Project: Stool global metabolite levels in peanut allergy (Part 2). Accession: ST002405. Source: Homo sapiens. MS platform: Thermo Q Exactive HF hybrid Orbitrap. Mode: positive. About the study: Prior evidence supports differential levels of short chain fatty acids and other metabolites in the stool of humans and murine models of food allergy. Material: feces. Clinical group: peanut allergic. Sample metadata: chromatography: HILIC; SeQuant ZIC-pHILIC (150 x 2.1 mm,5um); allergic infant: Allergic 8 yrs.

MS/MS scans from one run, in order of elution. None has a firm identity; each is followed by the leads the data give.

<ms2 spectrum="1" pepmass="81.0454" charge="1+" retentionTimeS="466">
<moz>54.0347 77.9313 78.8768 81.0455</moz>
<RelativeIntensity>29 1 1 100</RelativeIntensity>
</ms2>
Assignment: Formula candidates: C4H5N2+ 0.56. If right, neutral C4H4N2, [M+H]+. Mass differences fit HCN to 54.0347. Small ions: 54.0347 C3H4N+.

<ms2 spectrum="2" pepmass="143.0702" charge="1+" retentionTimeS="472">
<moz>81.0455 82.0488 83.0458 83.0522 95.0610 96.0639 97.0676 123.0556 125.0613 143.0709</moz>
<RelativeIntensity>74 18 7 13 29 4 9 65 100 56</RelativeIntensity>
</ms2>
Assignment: Tentative composition C7H11O3+. The call may need more than this one scan. Much of the strong signal is not assigned to this ion.

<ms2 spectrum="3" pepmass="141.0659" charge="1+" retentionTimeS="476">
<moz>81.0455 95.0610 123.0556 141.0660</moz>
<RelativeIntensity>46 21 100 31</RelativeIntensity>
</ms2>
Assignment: [M+H]+ of C6H8N2O2; best candidate, uncertain: imidazole propionate, O=C(O)CCc1c[nH]cn1.
Fragment ions: 141.0660: precursor | 123.0556: C6H7N2O+ (H2O lost) | 95.0610: C5H7N2+ (CH2O2 lost) | 81.0455: C4H5N2+ (C2H4O2 lost)
Possible structures for C6H8N2O2 [M+H]+ (probability): imidazole propionate, O=C(O)CCc1c[nH]cn1 53% | 2-(1,2-dihydropyrazin-2-yl)acetic acid, O=C(O)CC1C=NC=CN1 5% | none of these 42%

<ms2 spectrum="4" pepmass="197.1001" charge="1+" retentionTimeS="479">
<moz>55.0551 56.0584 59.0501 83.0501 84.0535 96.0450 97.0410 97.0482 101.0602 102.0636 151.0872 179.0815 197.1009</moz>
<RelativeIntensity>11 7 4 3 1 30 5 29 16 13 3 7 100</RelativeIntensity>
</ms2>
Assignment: The ion is C10H14NO3+. What was isolated is the M+1 isotope of that ion.

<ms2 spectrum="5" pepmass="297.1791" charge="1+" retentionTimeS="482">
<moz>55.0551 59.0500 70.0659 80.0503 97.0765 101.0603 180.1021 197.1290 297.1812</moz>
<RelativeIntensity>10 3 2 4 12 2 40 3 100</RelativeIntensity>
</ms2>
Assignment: Small ions: 101.0603 C5H9O2+, 97.0765 C5H9N2+, 80.0503 C5H6N+, 70.0659 C4H8N+, 59.0500 C3H7O+, 55.0551 C4H7+.

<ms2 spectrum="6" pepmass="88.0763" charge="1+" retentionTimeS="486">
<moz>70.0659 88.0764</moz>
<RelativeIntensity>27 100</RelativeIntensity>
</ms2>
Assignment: The ion is C4H10NO+.
Fragment ions: 88.0764: precursor | 70.0659: C4H8N+ (H2O lost)
Possible structures (probability): Diethanolamine, OCCNCCO as [M+H-H2O]+ 28% | 1,2-dimethylaziridin-2-ol, CN1CC1(C)O as [M+H]+ 5% | 2-(1-Aziridinyl)ethanol, OCCN1CC1 as [M+H]+ 4% | none of these 63%

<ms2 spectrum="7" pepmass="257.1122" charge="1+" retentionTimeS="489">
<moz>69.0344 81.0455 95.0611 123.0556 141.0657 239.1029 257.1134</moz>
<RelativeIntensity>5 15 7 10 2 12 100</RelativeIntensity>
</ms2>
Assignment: Tentative composition C11H17N2O5+.
Fragment ions: 257.1134: precursor | 239.1029: C11H15N2O4+ (H2O lost) | 141.0657: C6H9N2O2+ | 123.0556: C6H7N2O+ | 95.0611: C5H7N2+ | 81.0455: C4H5N2+ | 69.0344: C4H5O+

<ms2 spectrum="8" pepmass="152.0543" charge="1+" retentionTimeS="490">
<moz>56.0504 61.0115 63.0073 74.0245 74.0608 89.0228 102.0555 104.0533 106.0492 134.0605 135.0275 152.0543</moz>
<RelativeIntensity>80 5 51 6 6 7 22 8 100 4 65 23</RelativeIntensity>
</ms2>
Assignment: Mass differences fit NH3 to 135.0275, CH2O2 to 106.0492. Small ions: 106.0492 C3H8NO3+, 102.0555 C4H8NO2+, 89.0228 C3H5O3+, 74.0608 C3H8NO+, 74.0245 C2H4NO2+.
